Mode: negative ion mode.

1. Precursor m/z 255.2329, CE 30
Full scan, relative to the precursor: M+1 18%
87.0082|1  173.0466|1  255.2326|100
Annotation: Ion formula probably C16H31O2-. A better scan would help confirm this. tR 346 s.

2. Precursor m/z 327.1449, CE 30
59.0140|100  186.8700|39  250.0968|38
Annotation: Ion formula probably C16H23O7-. A better scan would help confirm this. The spectrum may be mixed. tR 345 s.
Peaks: 59.0140 C2H3O2-

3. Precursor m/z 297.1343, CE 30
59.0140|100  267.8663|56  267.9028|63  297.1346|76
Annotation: Composition C15H21O6-; not identified further. A better scan would help confirm this. The spectrum may be mixed. tR 345 s.

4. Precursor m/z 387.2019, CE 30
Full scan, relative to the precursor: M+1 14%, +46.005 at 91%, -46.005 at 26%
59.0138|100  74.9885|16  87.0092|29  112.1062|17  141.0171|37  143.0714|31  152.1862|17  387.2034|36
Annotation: Ion formula probably C19H31O8-. tR 345 s.
Peaks: 387.2034 C19H31O8- precursor | 143.0714 C7H11O3- | 87.0092 C3H3O3- | 59.0138 C2H3O2-

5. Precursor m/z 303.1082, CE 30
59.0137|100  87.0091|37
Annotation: Ion formula probably C13H19O8-. The spectrum may be mixed. tR 343 s.
Peaks: 87.0091 C3H3O3- | 59.0137 C2H3O2-

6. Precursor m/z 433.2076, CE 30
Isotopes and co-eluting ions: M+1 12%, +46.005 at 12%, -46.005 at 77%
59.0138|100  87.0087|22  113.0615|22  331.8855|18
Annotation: Ion formula probably C20H33O10-. tR 343 s.
Peaks: 113.0615 C6H9O2- | 87.0087 C3H3O3- | 59.0138 C2H3O2-

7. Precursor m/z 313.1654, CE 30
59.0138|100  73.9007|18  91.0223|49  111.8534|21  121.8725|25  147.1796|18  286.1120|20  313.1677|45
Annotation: Ion formula probably C16H25O6-. A better scan would help confirm this. The spectrum may be mixed. tR 345 s.

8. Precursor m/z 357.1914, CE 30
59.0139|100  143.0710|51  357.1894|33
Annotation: Ion formula probably C18H29O7-. The spectrum may be mixed. tR 345 s.
Peaks: 357.1894 C18H29O7- precursor | 143.0710 C7H11O3- | 59.0139 C2H3O2-

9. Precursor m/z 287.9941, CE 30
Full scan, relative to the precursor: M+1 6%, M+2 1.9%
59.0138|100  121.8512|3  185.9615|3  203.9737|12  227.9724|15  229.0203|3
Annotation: Precursor loses C2H4O2 to 227.9724. tR 344 s.

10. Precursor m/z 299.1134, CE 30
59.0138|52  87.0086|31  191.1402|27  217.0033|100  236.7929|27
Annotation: Ion formula probably C14H19O7-. A better scan would help confirm this. The spectrum may be mixed. tR 344 s.

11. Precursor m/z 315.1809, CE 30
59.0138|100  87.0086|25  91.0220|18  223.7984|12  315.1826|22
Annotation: Composition C16H27O6-; not identified further. A better scan would help confirm this. The spectrum may be mixed. tR 345 s.
Peaks: 315.1826 C16H27O6- precursor | 87.0086 C3H3O3- | 59.0138 C2H3O2-

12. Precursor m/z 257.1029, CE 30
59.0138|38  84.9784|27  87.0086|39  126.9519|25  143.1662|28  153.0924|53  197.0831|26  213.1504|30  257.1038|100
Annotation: Ion formula probably C12H17O6-. The spectrum may be mixed. tR 344 s.

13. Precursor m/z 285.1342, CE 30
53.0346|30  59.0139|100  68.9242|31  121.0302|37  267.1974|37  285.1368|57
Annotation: Ion formula probably C14H21O6-. The spectrum may be mixed. tR 343 s.
Peaks: 285.1368 C14H21O6- precursor | 121.0302 C7H5O2- (C7H16O4 lost) | 59.0139 C2H3O2-

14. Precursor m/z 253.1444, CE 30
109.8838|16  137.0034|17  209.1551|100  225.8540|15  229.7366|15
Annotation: Ion C14H21O4-, likely [M-H]- of C14H22O4; structure open. The spectrum may be mixed. tR 343 s.
Structure candidates for C14H22O4 [M-H]-, most likely first: 0.26 C=C1C(=O)OC(CCCCCCCC)C1C(=O)O | 0.03 4-methyl-2-octyl-5-oxo-2H-furan-3-carboxylic acid, CCCCCCCCC1OC(=O)C(C)=C1C(=O)O | 0.71 something else
Peaks: 209.1551 C13H21O2- (CO2 lost)

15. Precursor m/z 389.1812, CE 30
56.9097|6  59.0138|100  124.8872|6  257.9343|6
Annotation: Ion formula probably C18H29O9-. The spectrum may be mixed. tR 344 s.
Peaks: 59.0138 C2H3O2-

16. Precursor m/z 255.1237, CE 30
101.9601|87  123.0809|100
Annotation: Composition C13H19O5-; not identified further. A better scan would help confirm this. The spectrum may be mixed. tR 343 s.
Peaks: 123.0809 C8H11O- (C5H8O4 lost)

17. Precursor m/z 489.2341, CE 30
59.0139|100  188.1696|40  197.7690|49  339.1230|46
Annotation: Ion formula probably C23H37O11-. A better scan would help confirm this. Much of the strong signal is not assigned to this ion. The spectrum may be mixed. tR 344 s.

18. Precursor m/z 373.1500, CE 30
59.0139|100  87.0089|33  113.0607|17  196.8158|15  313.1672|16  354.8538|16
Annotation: Ion formula probably C17H25O9-. A better scan would help confirm this. The spectrum may be mixed. tR 345 s.
Peaks: 113.0607 C6H9O2- | 87.0089 C3H3O3- | 59.0139 C2H3O2-

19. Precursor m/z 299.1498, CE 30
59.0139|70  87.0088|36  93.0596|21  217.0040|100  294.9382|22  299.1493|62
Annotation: Composition C15H23O6-; not identified further. Another ion of the same compound would help confirm this. The spectrum may be mixed. tR 343 s.

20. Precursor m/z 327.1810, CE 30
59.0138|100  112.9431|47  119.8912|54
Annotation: Ion formula probably C17H27O6-. The spectrum may be mixed. tR 343 s.

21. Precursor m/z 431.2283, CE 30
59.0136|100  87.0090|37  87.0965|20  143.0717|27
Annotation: Ion formula probably C21H35O9-. The spectrum may be mixed. tR 343 s.
Peaks: 143.0717 C7H11O3- | 87.0090 C3H3O3- | 59.0136 C2H3O2-

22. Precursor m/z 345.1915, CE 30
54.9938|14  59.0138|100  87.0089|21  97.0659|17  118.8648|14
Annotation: Ion formula probably C17H29O7-. The spectrum may be mixed. tR 343 s.
Peaks: 97.0659 C6H9O- | 87.0089 C3H3O3- | 59.0138 C2H3O2-

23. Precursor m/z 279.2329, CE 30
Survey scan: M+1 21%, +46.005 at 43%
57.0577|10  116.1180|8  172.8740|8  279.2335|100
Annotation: Ion formula probably C18H31O2-. A better scan would help confirm this. tR 343 s.

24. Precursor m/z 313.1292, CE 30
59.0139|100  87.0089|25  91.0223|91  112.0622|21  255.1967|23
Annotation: Ion formula probably C15H21O7-. A better scan would help confirm this. The spectrum may be mixed. tR 343 s.

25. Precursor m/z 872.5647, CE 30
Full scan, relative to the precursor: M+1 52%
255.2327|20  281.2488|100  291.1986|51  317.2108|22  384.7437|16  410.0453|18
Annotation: Ion formula probably C46H83NO12P-. A better scan would help confirm this. tR 344 s.
Peaks: 291.1986 C21H25N-• | 281.2488 C18H33O2- | 255.2327 C16H31O2-

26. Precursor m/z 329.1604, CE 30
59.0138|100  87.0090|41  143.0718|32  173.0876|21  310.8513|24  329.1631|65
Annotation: Tentative formulas, best first: C16H25O7- (70% of fragment height). If C16H25O7-: assigned ions: 143.0718 C7H11O3-, 87.0090 C3H3O3-, 59.0138 C2H3O2-. The spectrum may be mixed. tR 343 s.

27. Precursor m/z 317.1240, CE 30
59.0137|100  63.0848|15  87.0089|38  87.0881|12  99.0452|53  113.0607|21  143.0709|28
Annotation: Composition C14H21O8-; not identified further. A better scan would help confirm this. The spectrum may be mixed. tR 343 s.
Peaks: 143.0709 C7H11O3- (C7H10O5 lost) | 113.0607 C6H9O2- | 99.0452 C5H7O2- | 87.0089 C3H3O3- | 59.0137 C2H3O2-

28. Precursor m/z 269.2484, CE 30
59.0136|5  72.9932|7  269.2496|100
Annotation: Composition C17H33O2-; not identified further. A better scan would help confirm this. The spectrum may be mixed. tR 344 s.

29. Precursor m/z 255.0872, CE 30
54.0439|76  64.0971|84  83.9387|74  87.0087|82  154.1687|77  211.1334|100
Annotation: Composition C12H15O6-; not identified further. A better scan would help confirm this. The spectrum may be mixed. tR 345 s.

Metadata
Mass spectrometer: Thermo Orbitrap ID-X Tribrid
Method: negative mode lipidomics, C18
Run type: pooled QC
Sample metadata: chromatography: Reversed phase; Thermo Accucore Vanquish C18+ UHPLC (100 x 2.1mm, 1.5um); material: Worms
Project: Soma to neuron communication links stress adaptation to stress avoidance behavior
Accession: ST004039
